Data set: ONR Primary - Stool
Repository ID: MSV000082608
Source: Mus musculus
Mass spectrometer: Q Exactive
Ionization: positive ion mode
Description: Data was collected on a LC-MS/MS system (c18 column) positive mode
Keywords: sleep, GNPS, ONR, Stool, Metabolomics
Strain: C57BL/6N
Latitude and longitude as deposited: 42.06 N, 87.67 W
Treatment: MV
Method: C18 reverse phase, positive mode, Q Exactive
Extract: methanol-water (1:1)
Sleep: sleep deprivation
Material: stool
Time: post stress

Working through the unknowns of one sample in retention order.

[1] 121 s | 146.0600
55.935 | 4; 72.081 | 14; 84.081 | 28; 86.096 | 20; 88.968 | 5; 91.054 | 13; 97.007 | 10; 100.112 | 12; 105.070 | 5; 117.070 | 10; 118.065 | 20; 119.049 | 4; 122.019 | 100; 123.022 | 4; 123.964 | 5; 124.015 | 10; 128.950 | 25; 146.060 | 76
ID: Composition C9H8NO+; not identified further. This scan alone may not settle the call. Much of the strong signal is not assigned to this ion.

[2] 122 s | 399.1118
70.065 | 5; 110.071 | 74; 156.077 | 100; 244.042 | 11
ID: Tentative formulas, best first: C19H19N4O4S+ (86% of fragment height). Top candidate: [M+H]+ of C19H18N4O4S. Under C19H19N4O4S+: fragment formulas: 244.042 C13H10NO2S+, 156.077 C6H10N3O2+, 110.071 C5H8N3+, 70.065 C4H8N+.

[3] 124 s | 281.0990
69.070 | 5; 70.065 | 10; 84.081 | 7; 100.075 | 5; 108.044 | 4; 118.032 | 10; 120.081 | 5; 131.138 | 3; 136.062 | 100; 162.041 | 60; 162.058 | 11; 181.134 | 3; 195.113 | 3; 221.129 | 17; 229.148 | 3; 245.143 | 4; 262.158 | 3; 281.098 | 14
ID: Tentatively 3-hydroxy-2-(7H-purin-6-ylcarbamoylamino)butanoic acid, CC(O)C(NC(=O)Nc1ncnc2nc[nH]c12)C(=O)O (C10H12N6O4, [M+H]+). This scan alone may not settle the call.
Candidates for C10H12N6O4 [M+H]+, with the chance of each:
- 3-hydroxy-2-(7H-purin-6-ylcarbamoylamino)butanoic acid, CC(O)C(NC(=O)Nc1ncnc2nc[nH]c12)C(=O)O (0.59)
- something else (0.41)
Fragment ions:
- 281.098 = C10H13N6O4+ (precursor)
- 162.041 = C6H4N5O+
- 136.062 = C5H6N5+
- 108.044 = C6H6NO+
- 100.075 = C5H10NO+
- 84.081 = C5H10N+
- 70.065 = C4H8N+
- 69.070 = C5H9+

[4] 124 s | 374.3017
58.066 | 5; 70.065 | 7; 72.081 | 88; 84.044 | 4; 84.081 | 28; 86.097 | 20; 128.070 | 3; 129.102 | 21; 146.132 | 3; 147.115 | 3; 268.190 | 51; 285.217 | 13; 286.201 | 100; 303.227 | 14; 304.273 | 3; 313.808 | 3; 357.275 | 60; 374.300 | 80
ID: Likely formula C19H39N3O4 ([M+H]+, ion C19H40N3O4+).
Candidates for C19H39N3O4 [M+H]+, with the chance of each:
- NCCCCNCCCNC(=O)CCCCCCCC(=O)OCCCO (in silico) (0.09)
- NCCCCNCCCNC(=O)CC(O)CCCCCCCCC(=O)O (in silico) (0.04)
- something else (0.87)
Fragment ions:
- 374.300 = C19H40N3O4+ (precursor)
- 357.275 = C19H37N2O4+ loss of NH3
- 303.227 = C15H31N2O4+ loss of C4H9N
- 286.201 = C15H28NO4+ loss of C4H12N2
- 285.217 = C15H29N2O3+ loss of C4H11NO
- 129.102 = C6H13N2O+
- 86.097 = C5H12N+
- 84.081 = C5H10N+
- 84.044 = C4H6NO+
- 72.081 = C4H10N+
- 70.065 = C4H8N+
- 58.066 = C3H8N+

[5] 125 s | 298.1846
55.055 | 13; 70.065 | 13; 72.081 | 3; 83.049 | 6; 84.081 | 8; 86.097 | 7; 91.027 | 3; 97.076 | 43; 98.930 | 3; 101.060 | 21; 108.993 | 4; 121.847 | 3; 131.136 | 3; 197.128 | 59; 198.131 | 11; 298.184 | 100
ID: Small ions: 101.060 C5H9O2+, 97.076 C5H9N2+, 86.097 C5H12N+, 84.081 C5H10N+, 83.049 C5H7O+, 72.081 C4H10N+, 70.065 C4H8N+, 55.055 C4H7+. Often a marker: 70.065 (proline immonium); isomers are possible.

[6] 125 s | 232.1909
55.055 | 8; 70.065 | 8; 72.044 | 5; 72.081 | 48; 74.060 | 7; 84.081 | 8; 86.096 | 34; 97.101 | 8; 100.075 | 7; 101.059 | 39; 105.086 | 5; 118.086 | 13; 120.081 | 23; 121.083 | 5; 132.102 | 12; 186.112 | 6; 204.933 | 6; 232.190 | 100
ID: Composition C12H26NO3+; not identified further. This scan alone may not settle the call.
Fragment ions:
- 232.190 = C12H26NO3+ (precursor)
- 132.102 = C6H14NO2+
- 120.081 = C8H10N+
- 118.086 = C5H12NO2+
- 101.059 = C5H9O2+
- 100.075 = C5H10NO+
- 97.101 = C7H13+
- 86.096 = C5H12N+
- 84.081 = C5H10N+
- 74.060 = C3H8NO+
- 72.081 = C4H10N+
- 72.044 = C3H6NO+
- 70.065 = C4H8N+
- 55.055 = C4H7+

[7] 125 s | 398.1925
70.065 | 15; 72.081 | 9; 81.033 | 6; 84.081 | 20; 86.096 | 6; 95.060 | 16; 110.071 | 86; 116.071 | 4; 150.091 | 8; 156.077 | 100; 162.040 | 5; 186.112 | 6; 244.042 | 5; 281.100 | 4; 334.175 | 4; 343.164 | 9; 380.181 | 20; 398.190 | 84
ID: Likely formula C18H27N3O7 ([M+H]+, ion C18H28N3O7+). This scan alone may not settle the call.
Fragment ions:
- 398.190 = C18H28N3O7+ (precursor)
- 380.181 = C18H26N3O6+ loss of H2O
- 334.175 = C17H24N3O4+ loss of CH2O2 + H2O
- 186.112 = C9H16NO3+
- 162.040 = C5H8NO5+
- 156.077 = C6H10N3O2+
- 150.091 = C9H12NO+
- 116.071 = C5H10NO2+
- 110.071 = C5H8N3+
- 95.060 = C5H7N2+
- 86.096 = C5H12N+
- 84.081 = C5H10N+
- 81.033 = C5H5O+
- 72.081 = C4H10N+
- 70.065 = C4H8N+

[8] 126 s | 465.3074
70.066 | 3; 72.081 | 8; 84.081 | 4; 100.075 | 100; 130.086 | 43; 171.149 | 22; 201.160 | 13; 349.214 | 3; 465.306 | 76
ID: Likely formula C24H40N4O5 ([M+H]+, ion C24H41N4O5+).
Candidates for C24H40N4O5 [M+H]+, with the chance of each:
- CC(=O)NCCCNCCCCN(CCCNC(=O)C(C)O)C(=O)CCc1ccc(O)cc1 (in silico) (0.11)
- something else (0.89)
Fragment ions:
- 465.306 = C24H41N4O5+ (precursor)
- 201.160 = C10H21N2O2+
- 171.149 = C9H19N2O+
- 130.086 = C6H12NO2+
- 100.075 = C5H10NO+
- 72.081 = C4H10N+

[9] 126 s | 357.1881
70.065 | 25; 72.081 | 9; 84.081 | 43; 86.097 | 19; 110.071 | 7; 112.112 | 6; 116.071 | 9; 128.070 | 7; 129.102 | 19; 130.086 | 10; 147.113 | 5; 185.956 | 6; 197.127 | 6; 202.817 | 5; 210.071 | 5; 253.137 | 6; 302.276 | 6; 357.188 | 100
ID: Small ions: 147.113 C6H15N2O2+, 130.086 C6H12NO2+, 129.102 C6H13N2O+, 128.070 C6H10NO2+, 116.071 C5H10NO2+, 112.112 C7H14N+, 110.071 C5H8N3+, 86.097 C5H12N+, 84.081 C5H10N+, 72.081 C4H10N+, 70.065 C4H8N+. Often a marker: 110.071 (histidine immonium), 86.097 (leucine or isoleucine immonium), 84.081 (lysine or pipecolate immonium); isomers are possible.

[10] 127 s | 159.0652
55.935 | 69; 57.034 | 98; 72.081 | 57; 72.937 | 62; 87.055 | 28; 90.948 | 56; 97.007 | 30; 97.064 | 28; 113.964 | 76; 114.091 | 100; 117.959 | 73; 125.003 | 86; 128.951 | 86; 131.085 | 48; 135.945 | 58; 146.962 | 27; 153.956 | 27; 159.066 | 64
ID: Small ions: 97.064 C6H9O+, 87.055 C3H7N2O+, 57.034 C3H5O+.

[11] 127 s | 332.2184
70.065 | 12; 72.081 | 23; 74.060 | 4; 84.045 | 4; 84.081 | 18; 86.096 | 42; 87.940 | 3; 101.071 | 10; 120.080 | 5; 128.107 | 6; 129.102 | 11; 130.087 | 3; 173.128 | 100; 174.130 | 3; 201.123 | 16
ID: Tentatively Ser-Ile-Leu, CCC(C)C(NC(=O)C(N)CO)C(=O)NC(CC(C)C)C(=O)O or a related isomer (C15H29N3O5, [M+H]+).
Candidates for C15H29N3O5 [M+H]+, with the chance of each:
- Ser-Ile-Ile, CCC(C)C(NC(=O)C(NC(=O)C(N)CO)C(C)CC)C(=O)O (0.16)
- Ser-Ile-Leu, CCC(C)C(NC(=O)C(N)CO)C(=O)NC(CC(C)C)C(=O)O (0.10)
- Ser-Leu-Leu, CC(C)CC(NC(=O)C(CC(C)C)NC(=O)C(N)CO)C(=O)O (0.04)
- Ser-Leu-Ile, CCC(C)C(NC(=O)C(CC(C)C)NC(=O)C(N)CO)C(=O)O (0.04)
- something else (0.66)
Fragment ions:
- 201.123 = C9H17N2O3+
- 173.128 = C8H17N2O2+
- 129.102 = C6H13N2O+
- 128.107 = C7H14NO+
- 120.080 = C8H10N+
- 101.071 = C4H9N2O+
- 86.096 = C5H12N+
- 84.081 = C5H10N+
- 84.045 = C4H6NO+
- 72.081 = C4H10N+
- 70.065 = C4H8N+

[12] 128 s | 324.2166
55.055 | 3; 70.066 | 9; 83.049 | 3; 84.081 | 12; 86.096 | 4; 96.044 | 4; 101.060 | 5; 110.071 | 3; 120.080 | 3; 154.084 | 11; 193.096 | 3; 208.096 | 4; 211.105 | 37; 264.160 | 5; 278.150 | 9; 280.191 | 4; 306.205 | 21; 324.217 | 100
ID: Composition C18H30NO4+; not identified further. This scan alone may not settle the call.
Candidates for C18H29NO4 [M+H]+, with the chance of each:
- CCCCCC(O)C=CCN(C)CC(O)c1ccc(O)c(O)c1 (0.11)
- Cicloprolol, CC(C)NCC(O)COc1ccc(OCCOCC2CC2)cc1 (0.06)
- CC=CC(O)C(C(=O)N1CCCCC1C(=O)O)C1CCCCC1 (0.04)
- something else (0.79)
Fragment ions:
- 324.217 = C18H30NO4+ (precursor)
- 306.205 = C18H28NO3+ loss of H2O
- 280.191 = C16H26NO3+ loss of C2H4O
- 264.160 = C15H22NO3+ loss of C3H8O
- 208.096 = C11H14NO3+
- 120.080 = C8H10N+
- 101.060 = C5H9O2+
- 96.044 = C5H6NO+
- 86.096 = C5H12N+
- 84.081 = C5H10N+
- 83.049 = C5H7O+
- 70.066 = C4H8N+
- 55.055 = C4H7+

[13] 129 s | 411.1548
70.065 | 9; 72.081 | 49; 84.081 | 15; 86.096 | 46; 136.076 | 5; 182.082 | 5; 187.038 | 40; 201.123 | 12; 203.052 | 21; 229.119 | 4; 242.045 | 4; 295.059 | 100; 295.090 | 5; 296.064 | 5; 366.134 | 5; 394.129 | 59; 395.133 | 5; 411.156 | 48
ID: Tentative formulas, best first: C22H23N2O6+ (80% of fragment height). Under C22H23N2O6+: main product ions: 394.129 C22H20NO6+, 366.134 C21H20NO5+, 295.059 C17H11O5+, 242.045 C13H8NO4+, 229.119 C10H17N2O4+, 187.038 C11H7O3+, 182.082 C9H12NO3+, 136.076 C8H10NO+, 86.096 C5H12N+, 84.081 C5H10N+, 72.081 C4H10N+, 70.065 C4H8N+. Precursor loses NH3 to 394.129.

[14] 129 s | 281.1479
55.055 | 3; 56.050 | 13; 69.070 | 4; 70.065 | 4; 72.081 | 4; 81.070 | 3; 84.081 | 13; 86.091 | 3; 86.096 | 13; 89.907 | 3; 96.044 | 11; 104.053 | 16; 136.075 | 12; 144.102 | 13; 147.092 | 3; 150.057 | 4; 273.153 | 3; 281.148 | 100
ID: Ion formula probably C14H21N2O4+. This scan alone may not settle the call.
Fragment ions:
- 281.148 = C14H21N2O4+ (precursor)
- 147.092 = C9H11N2+
- 144.102 = C7H14NO2+
- 136.075 = C8H10NO+
- 96.044 = C5H6NO+
- 86.096 = C5H12N+
- 84.081 = C5H10N+
- 81.070 = C6H9+
- 72.081 = C4H10N+
- 70.065 = C4H8N+
- 69.070 = C5H9+
- 56.050 = C3H6N+
- 55.055 = C4H7+

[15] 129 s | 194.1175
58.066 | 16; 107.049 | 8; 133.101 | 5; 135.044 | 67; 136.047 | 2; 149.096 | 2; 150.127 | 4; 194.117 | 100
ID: Tentatively (4-carboxyphenyl)methyl-trimethylazanium, C[N+](C)(C)Cc1ccc(C(=O)O)cc1 or a related isomer (C11H16NO2, [M]+).
Candidates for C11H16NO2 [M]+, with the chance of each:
- (4-carboxyphenyl)methyl-trimethylazanium, C[N+](C)(C)Cc1ccc(C(=O)O)cc1 (0.49)
- (3-carboxyphenyl)methyl-trimethylazanium, C[N+](C)(C)Cc1cccc(C(=O)O)c1 (0.06)
- something else (0.45)
Fragment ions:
- 194.117 = C11H16NO2+ (precursor)
- 150.127 = C10H16N+ loss of CO2
- 135.044 = C8H7O2+ loss of C3H9N
- 133.101 = C10H13+ loss of CH3NO2
- 107.049 = C7H7O+ loss of C4H9NO
- 58.066 = C3H8N+
